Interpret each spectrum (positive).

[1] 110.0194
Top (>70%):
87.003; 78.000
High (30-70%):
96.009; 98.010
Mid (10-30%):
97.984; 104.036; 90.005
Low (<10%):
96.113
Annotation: Reads as magnesium adduct ion (MgC2H7O2Na+). A better scan would help confirm this. (p = 0.78). tR 3.4 min.

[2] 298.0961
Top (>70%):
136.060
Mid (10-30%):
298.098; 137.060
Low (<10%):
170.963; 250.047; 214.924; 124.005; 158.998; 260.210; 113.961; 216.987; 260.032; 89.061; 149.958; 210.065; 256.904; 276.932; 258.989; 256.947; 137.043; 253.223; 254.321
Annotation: [M+H]+ of C11H15N5O3S; best candidate, uncertain: 5'-methylthioadenosine, CSCC1OC(n2cnc3c(N)ncnc32)C(O)C1O. A better scan would help confirm this. (p = 0.68). tR 3.4 min.
Peak formulas, by exact mass: 124.005 C2H6NO3S+ | 136.060 C5H6N5+ | 137.060 C8H9O2+ | 298.098 C11H16N5O3S+ (precursor)
Ranked candidates for C11H15N5O3S [M+H]+: 5'-methylthioadenosine, CSCC1OC(n2cnc3c(N)ncnc32)C(O)C1O (0.68) | not listed (0.32)

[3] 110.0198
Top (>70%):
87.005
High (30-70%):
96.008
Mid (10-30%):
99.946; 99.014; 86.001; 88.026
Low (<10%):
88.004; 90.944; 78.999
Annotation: Reads as magnesium adduct ion (MgC2H7O2Na+). A better scan would help confirm this. (p = 0.79). tR 3.4 min.

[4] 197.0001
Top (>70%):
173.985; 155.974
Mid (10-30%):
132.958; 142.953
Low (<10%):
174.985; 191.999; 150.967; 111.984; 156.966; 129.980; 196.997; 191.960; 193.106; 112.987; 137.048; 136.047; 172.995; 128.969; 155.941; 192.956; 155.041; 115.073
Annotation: Likely inorganic or metal-containing ion. (p = 0.80). tR 3.4 min.

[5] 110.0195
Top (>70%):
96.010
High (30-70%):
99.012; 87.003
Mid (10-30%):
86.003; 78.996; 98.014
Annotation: Reads as magnesium adduct ion (MgC2H7O2Na+). A better scan would help confirm this. (p = 0.79). tR 3.4 min.

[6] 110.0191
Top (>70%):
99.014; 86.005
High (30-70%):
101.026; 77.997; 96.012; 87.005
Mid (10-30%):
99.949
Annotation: Reads as magnesium adduct ion (MgC2H7O2Na+). A better scan would help confirm this. (p = 0.80). tR 3.4 min.

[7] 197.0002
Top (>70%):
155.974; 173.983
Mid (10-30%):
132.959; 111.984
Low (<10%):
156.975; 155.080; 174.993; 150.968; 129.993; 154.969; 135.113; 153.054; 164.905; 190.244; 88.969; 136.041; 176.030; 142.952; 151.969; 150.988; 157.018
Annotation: Likely inorganic or metal-containing ion. (p = 0.80). tR 3.5 min.

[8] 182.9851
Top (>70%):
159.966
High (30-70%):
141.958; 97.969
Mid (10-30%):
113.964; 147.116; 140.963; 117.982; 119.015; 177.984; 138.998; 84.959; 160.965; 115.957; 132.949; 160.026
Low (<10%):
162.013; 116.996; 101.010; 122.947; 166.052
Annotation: Likely inorganic or metal-containing ion. A better scan would help confirm this. (p = 0.69). tR 3.5 min.

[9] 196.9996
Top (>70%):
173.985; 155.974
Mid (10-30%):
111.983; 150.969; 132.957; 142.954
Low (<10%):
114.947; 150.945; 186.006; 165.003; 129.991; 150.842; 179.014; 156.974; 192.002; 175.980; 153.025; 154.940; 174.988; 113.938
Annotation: Likely inorganic or metal-containing ion. (p = 0.80). tR 3.5 min.

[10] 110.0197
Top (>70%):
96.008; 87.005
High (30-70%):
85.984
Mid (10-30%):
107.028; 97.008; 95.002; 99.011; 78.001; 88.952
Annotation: Reads as magnesium adduct ion (MgC2H7O2Na+). A better scan would help confirm this. (p = 0.80). tR 3.5 min.

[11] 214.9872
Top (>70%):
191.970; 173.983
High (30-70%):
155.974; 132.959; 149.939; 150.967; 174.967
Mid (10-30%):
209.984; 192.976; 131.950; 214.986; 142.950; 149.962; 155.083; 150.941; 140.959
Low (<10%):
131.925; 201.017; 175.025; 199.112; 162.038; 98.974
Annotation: Likely inorganic or metal-containing ion. A better scan would help confirm this. (p = 0.78). tR 3.5 min.

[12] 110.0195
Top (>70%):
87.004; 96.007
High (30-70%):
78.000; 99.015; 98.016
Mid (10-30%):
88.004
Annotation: Reads as magnesium adduct ion (MgC2H7O2Na+). (p = 0.81). tR 3.5 min.

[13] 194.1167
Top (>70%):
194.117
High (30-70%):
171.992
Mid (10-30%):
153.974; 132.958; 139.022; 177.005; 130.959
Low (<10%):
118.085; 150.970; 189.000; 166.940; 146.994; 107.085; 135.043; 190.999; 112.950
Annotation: Composition C11H16NO2+; not identified further. A better scan would help confirm this. Some main peaks are unassigned, so the spectrum may be mixed. tR 3.5 min.

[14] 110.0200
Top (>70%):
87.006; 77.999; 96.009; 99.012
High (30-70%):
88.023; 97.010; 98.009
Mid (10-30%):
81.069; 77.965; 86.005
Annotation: Reads as magnesium adduct ion (MgC2H7O2Na+). (p = 0.81). tR 3.5 min.

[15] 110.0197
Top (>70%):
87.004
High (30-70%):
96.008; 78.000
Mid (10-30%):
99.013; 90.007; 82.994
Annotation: Reads as magnesium adduct ion (MgC2H7O2Na+). (p = 0.81). tR 3.5 min.

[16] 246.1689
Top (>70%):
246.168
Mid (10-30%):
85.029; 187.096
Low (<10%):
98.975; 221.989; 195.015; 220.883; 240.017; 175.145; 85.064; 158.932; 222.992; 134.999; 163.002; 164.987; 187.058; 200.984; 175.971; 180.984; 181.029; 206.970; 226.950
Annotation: Ion formula probably C12H24NO4+. tR 3.6 min.

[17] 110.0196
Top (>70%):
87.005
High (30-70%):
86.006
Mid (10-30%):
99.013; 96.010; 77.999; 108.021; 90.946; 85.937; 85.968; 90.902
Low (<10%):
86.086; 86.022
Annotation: Reads as magnesium adduct ion (MgC2H7O2Na+). A better scan would help confirm this. (p = 0.79). tR 3.6 min.

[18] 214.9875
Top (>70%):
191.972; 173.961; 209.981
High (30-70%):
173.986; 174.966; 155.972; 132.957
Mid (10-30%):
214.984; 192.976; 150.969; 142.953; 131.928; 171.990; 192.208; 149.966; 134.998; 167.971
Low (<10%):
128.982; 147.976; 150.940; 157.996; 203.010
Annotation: Likely inorganic or metal-containing ion. (p = 0.80). tR 3.6 min.

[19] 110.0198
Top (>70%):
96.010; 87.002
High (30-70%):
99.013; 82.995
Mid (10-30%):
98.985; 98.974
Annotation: Reads as magnesium adduct ion (MgC2H7O2Na+). A better scan would help confirm this. (p = 0.80). tR 3.6 min.

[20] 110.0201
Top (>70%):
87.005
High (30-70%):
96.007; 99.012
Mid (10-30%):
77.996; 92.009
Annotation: Reads as magnesium adduct ion (MgC2H4N3O+). A better scan would help confirm this. (p = 0.90). tR 3.6 min.

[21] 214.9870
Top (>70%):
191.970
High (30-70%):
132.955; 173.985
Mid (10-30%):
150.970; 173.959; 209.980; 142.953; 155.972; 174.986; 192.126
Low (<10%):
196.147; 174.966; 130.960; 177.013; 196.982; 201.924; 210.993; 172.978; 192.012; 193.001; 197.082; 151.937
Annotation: Likely inorganic or metal-containing ion. A better scan would help confirm this. (p = 0.78). tR 3.6 min.

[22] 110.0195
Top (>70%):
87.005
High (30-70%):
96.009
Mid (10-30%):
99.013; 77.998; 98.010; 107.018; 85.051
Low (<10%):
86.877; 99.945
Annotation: Reads as magnesium adduct ion (MgC2H7O2Na+). (p = 0.81). tR 3.7 min.

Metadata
Mass spectrometer: maXis
Run type: pooled QC
Study: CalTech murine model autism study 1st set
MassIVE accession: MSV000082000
